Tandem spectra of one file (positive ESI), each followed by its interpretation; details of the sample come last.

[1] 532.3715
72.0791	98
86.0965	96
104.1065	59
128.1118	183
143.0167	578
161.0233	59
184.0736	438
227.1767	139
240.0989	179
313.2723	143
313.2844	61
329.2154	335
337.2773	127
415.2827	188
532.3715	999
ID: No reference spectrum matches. No formula scored well. Fragments with one fitting formula: 104.1065 C5H14NO+, 86.0965 C5H12N+, 72.0791 C4H10N+. It comes off at 2.6 min.

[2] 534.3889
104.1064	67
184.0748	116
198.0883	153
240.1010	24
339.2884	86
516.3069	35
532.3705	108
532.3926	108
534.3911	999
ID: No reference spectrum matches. Tentative formulas, best first: C28H57NO6P+ (77% of fragment height); C35H52NO3+ (77% of fragment height). Fragments with one fitting formula: 104.1064 C5H14NO+. It comes off at 2.6 min.

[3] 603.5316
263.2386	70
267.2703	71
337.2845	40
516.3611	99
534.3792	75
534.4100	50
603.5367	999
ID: Ion formula probably C39H71O4+. It comes off at 2.6 min.

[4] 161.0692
81.0436	43	C4H5N2+
89.0379	127	C7H5+
116.0478	335	C8H6N+
120.0430	91	C7H6NO+
134.0576	41	C8H8NO+
144.0443	999	C9H6NO+
161.0686	661	C9H9N2O+ precursor
ID: [M+H]+ of C9H8N2O; best candidate, uncertain: 2-amino-1H-quinolin-4-one, Nc1cc(=O)c2ccccc2[nH]1. Likely class: Quinolines and derivatives. Confidence 0.65. It comes off at 2.6 min.
Chance of each structure for C9H8N2O [M+H]+: 2-amino-1H-quinolin-4-one, Nc1cc(=O)c2ccccc2[nH]1, p=65%; 4-amino-1H-quinolin-2-one, Nc1cc(=O)[nH]c2ccccc12, p=6%; 2-methylidene-1H-quinazolin-4-one, C=C1NC(=O)c2ccccc2N1, p=3%; none of these, p=26%

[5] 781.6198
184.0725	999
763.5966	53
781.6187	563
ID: C45H86N2O6P+; most likely C45H85N2O6P as [M+H]+. No structure assigned. Confidence 0.81. It comes off at 2.7 min.

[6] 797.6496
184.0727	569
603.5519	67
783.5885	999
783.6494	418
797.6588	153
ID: Ion formula probably C46H90N2O6P+. It comes off at 2.7 min.

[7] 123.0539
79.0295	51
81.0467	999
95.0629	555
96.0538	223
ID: C6H7N2O+; most likely C6H6N2O as [M+H]+. No structure assigned. It comes off at 2.7 min.

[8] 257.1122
69.0336	49	C4H5O+
80.0487	56	C5H6N+
82.0646	180	C5H8N+
98.0590	48	C5H8NO+
108.0430	999	C6H6NO+
109.0527	87
125.0692	449	C6H9N2O+
126.0763	94
149.0237	291	C8H5O3+
192.0661	60	C10H10NO3+
240.0890	845
257.1144	496	C11H17N2O5+ precursor
ID: C11H17N2O5+; most likely C11H16N2O5 as [M+H]+. No structure assigned. Confidence 0.71. It comes off at 2.7 min.
Chance of each structure for C11H16N2O5 [M+H]+: 1-(beta-Ribofuranosyl)-1,4-dihydronicotinamide, NC(=O)C1=CN(C2OC(CO)C(O)C2O)C=CC1, p=49%; O=C(NC1OC(CO)C(O)C1O)C1=CN=CCC1, p=4%; NC(=O)C1=CN(C2(O)COC(CO)C2O)C=CC1, p=3%; none of these, p=44%

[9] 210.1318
55.0286	85
67.0294	48
74.0950	51	C4H12N+
82.0394	203
88.0743	144	C4H10NO+
92.0233	65
94.0388	343
106.0859	152	C4H12NO2+
110.0348	713
119.0358	999
120.0186	110
137.0452	760	C4H9O5+
ID: Ion formula probably C8H20NO5+. The call may need more than this one scan. Confidence 0.62. It comes off at 2.7 min.
Chance of each structure for C8H19NO5 [M+H]+: bis-tris, OCCN(CCO)C(CO)(CO)CO, p=41%; none of these, p=59%

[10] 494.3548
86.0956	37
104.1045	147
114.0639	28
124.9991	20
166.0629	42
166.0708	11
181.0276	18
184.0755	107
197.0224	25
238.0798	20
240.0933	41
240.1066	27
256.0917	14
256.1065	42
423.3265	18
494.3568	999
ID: C25H53NO6P+; most likely C25H52NO6P as [M+H]+. No structure assigned. It comes off at 2.7 min.

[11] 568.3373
146.9839	54	C4H4O4P+
184.0729	999
489.2979	57	C25H46O7P+
509.2615	318	C27H42O7P+
548.3511	42
548.3735	103
568.3372	454	C30H51NO7P+ precursor
ID: Probably LPC 22:6, C30H50NO7P, as [M+H]+. Confidence 0.80. It comes off at 2.7 min.

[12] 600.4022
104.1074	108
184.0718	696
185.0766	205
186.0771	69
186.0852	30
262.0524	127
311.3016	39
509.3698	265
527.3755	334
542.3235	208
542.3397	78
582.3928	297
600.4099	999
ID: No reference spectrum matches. No formula scored well. Mass differences fit H2O to 582.3928. Fragments with one fitting formula: 104.1074 C5H14NO+. It comes off at 2.7 min.

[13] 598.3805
104.1049	240	C5H14NO+
114.0657	44
184.0714	420
262.0548	143
501.2332	190
501.2499	46
560.3079	177
580.3506	49
580.3749	188	C30H56NNaO6P+
598.3826	999	C30H58NNaO7P+ precursor
ID: Ion formula probably C30H58NNaO7P+. Another ion of the same compound would help confirm this. Confidence 0.73. It comes off at 2.7 min.

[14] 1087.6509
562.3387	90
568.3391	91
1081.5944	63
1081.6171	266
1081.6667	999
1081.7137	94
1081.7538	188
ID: Ion formula probably C56H101N2O14P2+. Another ion of the same compound would help confirm this. It comes off at 2.7 min.

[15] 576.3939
104.1069	283	C5H14NO+
162.9580	51
184.0717	999	C5H15NO4P+
186.0721	41
187.0882	55
459.2354	236
499.2142	201
499.2405	168
518.3201	535	C26H49NO7P+
522.3009	69
558.2819	213
558.3880	709	C30H57NO6P+
ID: A weak lead: LPC 22:2, C30H58NO7P, [M+H]+. Confidence 0.50. It comes off at 2.7 min.

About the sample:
Preparation in this study: UPLC-QTOF-MS of vinegar, positive mode.
Study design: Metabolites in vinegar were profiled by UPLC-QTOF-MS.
Method: positive mode UPLC-QTOF
Run type: pooled QC
Study: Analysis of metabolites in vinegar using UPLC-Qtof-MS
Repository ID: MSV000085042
